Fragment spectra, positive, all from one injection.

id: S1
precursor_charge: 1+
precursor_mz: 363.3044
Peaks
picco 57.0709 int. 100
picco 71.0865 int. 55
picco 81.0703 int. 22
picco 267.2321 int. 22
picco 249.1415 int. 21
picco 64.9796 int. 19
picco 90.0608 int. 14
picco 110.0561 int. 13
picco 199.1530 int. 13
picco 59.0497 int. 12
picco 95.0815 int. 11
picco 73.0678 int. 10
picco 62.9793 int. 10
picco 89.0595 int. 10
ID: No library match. No formula scored well. Small ions: 89.0595 C4H9O2+, 81.0703 C6H9+, 71.0865 C5H11+, 59.0497 C3H7O+, 57.0709 C4H9+. Eluted at 159 s.

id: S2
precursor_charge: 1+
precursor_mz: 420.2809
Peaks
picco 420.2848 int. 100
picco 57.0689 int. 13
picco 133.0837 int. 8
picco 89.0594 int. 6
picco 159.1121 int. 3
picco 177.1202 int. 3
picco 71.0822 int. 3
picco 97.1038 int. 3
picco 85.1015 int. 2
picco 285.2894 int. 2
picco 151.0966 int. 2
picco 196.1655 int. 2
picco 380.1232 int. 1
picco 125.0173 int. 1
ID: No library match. No formula scored well. Small ions: 89.0594 C4H9O2+, 85.1015 C6H13+, 57.0689 C4H9+. Eluted at 163 s.

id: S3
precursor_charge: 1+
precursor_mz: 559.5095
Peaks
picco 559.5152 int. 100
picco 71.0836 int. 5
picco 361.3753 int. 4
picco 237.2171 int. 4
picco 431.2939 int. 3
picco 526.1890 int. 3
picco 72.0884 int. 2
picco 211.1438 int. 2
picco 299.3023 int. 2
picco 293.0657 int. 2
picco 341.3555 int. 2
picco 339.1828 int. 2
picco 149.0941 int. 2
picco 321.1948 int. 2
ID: Best ion formula, uncertain: C34H68N2NaO2+. This ion alone may not settle the call. Eluted at 169 s.

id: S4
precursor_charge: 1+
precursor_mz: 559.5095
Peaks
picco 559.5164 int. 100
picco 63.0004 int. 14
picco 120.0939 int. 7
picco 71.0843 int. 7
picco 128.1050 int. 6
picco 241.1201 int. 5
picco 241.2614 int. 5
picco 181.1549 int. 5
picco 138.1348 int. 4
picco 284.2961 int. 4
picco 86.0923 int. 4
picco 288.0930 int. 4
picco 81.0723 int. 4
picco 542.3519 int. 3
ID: Best ion formula, uncertain: C34H68N2NaO2+. This ion alone may not settle the call. Eluted at 165 s.

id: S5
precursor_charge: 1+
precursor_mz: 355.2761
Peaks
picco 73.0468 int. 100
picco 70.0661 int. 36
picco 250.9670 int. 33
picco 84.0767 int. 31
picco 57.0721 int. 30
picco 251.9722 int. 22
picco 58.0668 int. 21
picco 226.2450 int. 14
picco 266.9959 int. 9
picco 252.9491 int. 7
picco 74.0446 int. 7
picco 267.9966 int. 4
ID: Reads as siloxane background ion. This scan alone may not settle the call. Eluted at 164 s.

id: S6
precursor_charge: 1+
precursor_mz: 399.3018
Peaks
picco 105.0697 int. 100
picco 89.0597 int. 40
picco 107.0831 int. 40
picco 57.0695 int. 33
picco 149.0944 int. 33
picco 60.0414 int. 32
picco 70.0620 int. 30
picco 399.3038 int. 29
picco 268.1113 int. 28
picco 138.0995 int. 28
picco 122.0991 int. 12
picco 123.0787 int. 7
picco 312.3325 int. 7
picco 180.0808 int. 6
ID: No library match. No formula scored well. Small ions: 105.0697 C8H9+, 89.0597 C4H9O2+, 57.0695 C4H9+. Eluted at 164 s.

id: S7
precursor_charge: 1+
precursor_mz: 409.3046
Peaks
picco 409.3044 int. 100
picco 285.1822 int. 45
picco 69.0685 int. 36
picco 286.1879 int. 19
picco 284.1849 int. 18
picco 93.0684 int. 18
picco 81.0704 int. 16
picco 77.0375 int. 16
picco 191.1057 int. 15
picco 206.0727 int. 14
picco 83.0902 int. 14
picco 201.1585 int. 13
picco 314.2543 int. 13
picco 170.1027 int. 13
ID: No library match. Tentative formulas, best first: C23H41N2O4+ (79% of fragment height). Small ions: 81.0704 C6H9+, 69.0685 C5H9+. Eluted at 170 s.

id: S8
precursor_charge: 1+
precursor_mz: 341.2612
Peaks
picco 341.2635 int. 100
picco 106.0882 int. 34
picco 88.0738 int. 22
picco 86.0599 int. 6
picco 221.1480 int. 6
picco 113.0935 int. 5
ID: Best ion formula, uncertain: C18H38NaO4+. This ion alone may not settle the call. Eluted at 160 s.

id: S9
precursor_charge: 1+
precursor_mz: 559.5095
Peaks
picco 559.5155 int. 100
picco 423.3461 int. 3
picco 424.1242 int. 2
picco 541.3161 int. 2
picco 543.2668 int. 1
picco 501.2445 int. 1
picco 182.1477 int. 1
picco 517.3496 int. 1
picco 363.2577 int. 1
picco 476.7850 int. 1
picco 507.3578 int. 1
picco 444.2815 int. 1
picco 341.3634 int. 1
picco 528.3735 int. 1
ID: Composition C34H68N2NaO2+; not identified further. This ion alone may not settle the call. Eluted at 169 s.

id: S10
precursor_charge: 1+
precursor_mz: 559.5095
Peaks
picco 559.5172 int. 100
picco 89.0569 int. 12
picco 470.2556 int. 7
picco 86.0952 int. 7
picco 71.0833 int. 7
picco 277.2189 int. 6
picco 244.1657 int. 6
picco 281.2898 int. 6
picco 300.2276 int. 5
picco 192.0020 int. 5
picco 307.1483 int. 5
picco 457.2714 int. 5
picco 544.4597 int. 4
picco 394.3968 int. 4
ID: Best ion formula, uncertain: C34H68N2NaO2+. This ion alone may not settle the call. Eluted at 167 s.

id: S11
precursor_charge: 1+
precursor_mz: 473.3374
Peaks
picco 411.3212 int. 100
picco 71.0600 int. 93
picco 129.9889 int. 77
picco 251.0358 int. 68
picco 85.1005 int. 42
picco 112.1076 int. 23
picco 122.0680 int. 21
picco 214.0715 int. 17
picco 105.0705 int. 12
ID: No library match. No formula scored well. Small ions: 85.1005 C6H13+, 71.0600 C3H7N2+. Eluted at 157 s.

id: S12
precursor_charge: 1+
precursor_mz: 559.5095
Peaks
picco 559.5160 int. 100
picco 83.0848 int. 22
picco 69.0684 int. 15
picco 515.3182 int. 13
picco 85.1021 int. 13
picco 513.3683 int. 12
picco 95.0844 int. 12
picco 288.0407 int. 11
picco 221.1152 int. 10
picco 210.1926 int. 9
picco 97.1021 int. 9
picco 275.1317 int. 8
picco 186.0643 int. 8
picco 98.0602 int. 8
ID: Best ion formula, uncertain: C34H68N2NaO2+. This ion alone may not settle the call. Eluted at 169 s.

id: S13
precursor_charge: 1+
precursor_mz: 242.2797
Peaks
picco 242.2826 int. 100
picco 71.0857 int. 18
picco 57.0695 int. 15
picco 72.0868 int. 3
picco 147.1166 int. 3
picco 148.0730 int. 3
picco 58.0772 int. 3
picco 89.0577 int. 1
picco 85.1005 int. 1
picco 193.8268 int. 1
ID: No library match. No formula scored well. Eluted at 157 s.

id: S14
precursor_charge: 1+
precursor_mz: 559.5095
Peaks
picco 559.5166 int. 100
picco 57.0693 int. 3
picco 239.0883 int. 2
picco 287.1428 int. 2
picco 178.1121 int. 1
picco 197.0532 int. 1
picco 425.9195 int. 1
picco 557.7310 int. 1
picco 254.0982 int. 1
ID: Composition C34H68N2NaO2+; not identified further. This ion alone may not settle the call. Eluted at 165 s.

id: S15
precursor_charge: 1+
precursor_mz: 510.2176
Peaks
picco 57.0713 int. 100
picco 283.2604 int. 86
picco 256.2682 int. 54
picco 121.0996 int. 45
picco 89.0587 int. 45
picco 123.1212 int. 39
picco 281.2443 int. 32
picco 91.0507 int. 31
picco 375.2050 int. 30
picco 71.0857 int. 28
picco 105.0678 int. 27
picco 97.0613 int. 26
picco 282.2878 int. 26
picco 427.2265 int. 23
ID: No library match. No formula scored well. Small ions: 89.0587 C4H9O2+, 71.0857 C5H11+, 57.0713 C4H9+. Eluted at 166 s.

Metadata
Sample origin: Antarctic bacteria
Mass spectrometer: Agilent QTOF
Preparation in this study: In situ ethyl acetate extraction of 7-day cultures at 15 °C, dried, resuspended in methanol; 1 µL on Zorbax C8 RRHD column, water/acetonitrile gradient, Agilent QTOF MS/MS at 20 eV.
Medium: CGA
Treatment: sodium nitroprusside (SNP)
Project: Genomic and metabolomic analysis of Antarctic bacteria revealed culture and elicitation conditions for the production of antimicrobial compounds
Keywords: Metabolome, Antarctic, Bacteria
